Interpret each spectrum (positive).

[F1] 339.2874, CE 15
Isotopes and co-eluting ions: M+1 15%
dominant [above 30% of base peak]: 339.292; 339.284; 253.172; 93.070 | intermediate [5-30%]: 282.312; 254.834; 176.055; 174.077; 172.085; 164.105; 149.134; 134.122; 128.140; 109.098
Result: Unassigned. Retention 13.2 min.

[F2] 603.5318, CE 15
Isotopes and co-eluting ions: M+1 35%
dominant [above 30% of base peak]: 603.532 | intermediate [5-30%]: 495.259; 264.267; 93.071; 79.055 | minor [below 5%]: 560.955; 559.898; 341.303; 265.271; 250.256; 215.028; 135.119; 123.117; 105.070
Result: Tentative composition C39H71O4+. A better scan would help confirm this. Retention 13.2 min.

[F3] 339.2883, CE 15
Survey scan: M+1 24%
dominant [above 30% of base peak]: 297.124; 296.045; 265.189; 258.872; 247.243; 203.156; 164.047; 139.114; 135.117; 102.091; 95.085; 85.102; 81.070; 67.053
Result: Tentative composition C21H39O3+. Some main peaks are unassigned, so the spectrum may be mixed. Retention 13.3 min.

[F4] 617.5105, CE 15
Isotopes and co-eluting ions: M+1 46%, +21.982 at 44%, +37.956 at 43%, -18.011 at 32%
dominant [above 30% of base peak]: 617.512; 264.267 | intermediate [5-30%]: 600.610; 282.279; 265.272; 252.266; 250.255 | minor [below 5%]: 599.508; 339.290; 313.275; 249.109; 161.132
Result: Ranked ion formulas (unconfirmed): C34H69N2O7+ (score 0.11, explains 79%). Retention 13.3 min.

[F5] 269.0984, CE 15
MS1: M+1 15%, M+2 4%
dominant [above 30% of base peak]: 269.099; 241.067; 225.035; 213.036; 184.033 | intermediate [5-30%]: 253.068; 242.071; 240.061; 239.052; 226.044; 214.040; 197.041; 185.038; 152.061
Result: [M+H]+ of C17H16OS; best candidate, uncertain: 2,4-Diethyl-thioxanthen-9-one, CCc1cc(CC)c2sc3ccccc3c(=O)c2c1. Likely class: Benzothiophenes. A better scan would help confirm this. Retention 13.3 min.
Fragment ions: 197.041: C13H9S+ (loss of C4H8O); 213.036: C13H9OS+ (loss of C4H8); 225.035: C14H9OS+ (loss of C3H8); 239.052: C15H11OS+ (loss of C2H6); 241.067: C15H13OS+ (loss of C2H4); 253.068: C16H13OS+ (loss of CH4); 269.099: precursor
Candidates for C17H16OS [M+H]+, with the chance of each: 2,4-Diethyl-thioxanthen-9-one, CCc1cc(CC)c2sc3ccccc3c(=O)c2c1 (59%); 1,2-diethylthioxanthen-9-one, CCc1ccc2sc3ccccc3c(=O)c2c1CC (3%); not listed (38%)

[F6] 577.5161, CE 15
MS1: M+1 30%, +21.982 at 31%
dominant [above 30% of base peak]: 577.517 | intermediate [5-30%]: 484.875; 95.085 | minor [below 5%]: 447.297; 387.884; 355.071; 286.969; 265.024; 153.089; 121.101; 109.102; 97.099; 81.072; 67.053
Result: Composition C37H69O4+; not identified further. A better scan would help confirm this. Retention 13.2 min.

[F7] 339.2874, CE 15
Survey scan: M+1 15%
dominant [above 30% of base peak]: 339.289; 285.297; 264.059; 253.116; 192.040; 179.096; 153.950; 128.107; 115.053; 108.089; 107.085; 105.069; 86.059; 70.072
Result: No annotation. Retention 13.2 min.

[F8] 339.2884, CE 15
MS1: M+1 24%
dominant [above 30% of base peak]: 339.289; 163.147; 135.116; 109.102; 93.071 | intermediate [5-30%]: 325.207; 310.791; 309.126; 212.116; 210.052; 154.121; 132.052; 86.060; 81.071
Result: Tentative composition C21H39O3+. The call may need more than this one scan. Retention 13.2 min.

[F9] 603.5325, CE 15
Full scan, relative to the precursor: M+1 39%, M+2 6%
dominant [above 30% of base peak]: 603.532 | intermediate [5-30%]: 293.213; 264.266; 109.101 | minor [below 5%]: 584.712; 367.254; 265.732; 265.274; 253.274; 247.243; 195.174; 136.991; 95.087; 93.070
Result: Tentative composition C39H71O4+. A better scan would help confirm this. Retention 13.2 min.

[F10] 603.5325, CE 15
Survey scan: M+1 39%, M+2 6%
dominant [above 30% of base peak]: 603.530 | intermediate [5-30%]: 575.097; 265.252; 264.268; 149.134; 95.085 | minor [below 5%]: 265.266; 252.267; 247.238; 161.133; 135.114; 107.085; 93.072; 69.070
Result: Tentative composition C39H71O4+. Retention 13.2 min.

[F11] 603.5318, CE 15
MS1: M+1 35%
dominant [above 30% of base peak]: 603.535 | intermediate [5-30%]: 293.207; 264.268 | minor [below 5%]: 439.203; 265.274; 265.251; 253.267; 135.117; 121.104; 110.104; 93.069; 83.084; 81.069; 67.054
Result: Tentative composition C39H71O4+. A better scan would help confirm this. Retention 13.3 min.

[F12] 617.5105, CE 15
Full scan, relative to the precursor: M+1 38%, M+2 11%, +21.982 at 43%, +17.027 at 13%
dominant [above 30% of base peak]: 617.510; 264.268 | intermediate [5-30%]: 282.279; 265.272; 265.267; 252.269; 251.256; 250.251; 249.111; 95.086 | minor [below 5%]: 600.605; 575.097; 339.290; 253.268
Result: Ranked ion formulas (unconfirmed): C34H69N2O7+ (score 0.10, explains 72%). Retention 13.2 min.

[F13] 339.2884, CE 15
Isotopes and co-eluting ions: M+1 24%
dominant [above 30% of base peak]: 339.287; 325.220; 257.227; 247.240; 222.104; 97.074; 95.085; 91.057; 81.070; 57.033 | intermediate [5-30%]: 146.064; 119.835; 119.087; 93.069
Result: Not annotated. Retention 13.2 min.

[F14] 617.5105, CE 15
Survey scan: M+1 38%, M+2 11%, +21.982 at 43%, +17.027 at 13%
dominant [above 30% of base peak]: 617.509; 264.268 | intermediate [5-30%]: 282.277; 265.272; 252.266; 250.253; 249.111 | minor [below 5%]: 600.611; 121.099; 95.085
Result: Ranked ion formulas (unconfirmed): C34H69N2O7+ (score 0.49, explains 79%). Retention 13.2 min.

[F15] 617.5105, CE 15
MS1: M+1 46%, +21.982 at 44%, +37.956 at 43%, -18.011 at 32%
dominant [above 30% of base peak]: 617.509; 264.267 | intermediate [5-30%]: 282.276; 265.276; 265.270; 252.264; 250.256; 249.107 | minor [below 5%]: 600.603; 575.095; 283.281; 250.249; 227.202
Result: Ranked ion formulas (unconfirmed): C34H69N2O7+ (score 0.09, explains 65%). Retention 13.2 min.

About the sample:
Acquired on: Waters SYNAPT G2-S
